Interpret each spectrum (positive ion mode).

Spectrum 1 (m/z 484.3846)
strong (>30%): 89.0602 [C4H9O2+] 133.0860 148.0604 467.3185
medium (5-30%): 81.0704 [C6H9+] 85.1017 [C6H13+] 95.0860 [C7H11+] 107.0859 [C8H11+] 109.1015 [C8H13+] 121.1014 130.0500 188.0703 200.2371 [C13H30N+] 313.2736
Interpretation: Ion formula C24H54NO8+; adduct and structure open. Likely class: Organooxygen compounds. This scan alone may not settle the call. RT 5.2 min.

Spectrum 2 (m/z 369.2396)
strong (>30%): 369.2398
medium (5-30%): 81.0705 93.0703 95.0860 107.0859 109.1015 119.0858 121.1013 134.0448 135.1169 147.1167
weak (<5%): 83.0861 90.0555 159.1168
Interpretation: Small ions: 119.0858 C9H11+, 109.1015 C8H13+, 107.0859 C8H11+, 95.0860 C7H11+, 93.0703 C7H9+, 90.0555 C3H8NO2+, 83.0861 C6H11+, 81.0705 C6H9+. Formula candidates: C19H33N2O5+ (score 0.13, explains 92%). RT 5.2 min.

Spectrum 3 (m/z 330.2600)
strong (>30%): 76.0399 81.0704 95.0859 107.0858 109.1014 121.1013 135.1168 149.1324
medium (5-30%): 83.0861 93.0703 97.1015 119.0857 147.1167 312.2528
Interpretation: Small ions: 119.0857 C9H11+, 109.1014 C8H13+, 107.0858 C8H11+, 97.1015 C7H13+, 95.0859 C7H11+, 93.0703 C7H9+, 83.0861 C6H11+, 81.0704 C6H9+, 76.0399 C2H6NO2+. RT 5.3 min.

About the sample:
Study organism: Homo sapiens
Mass spectrometer: Q Exactive
Preparation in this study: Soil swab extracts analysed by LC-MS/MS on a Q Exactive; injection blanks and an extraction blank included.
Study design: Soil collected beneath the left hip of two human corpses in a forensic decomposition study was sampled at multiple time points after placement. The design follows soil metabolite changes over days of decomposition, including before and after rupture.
Sample metadata: material: soil beneath corpse left hip; time: 10 days since placement; health: post rupture; treatment: corpse decomposition; setting: pine forest
Data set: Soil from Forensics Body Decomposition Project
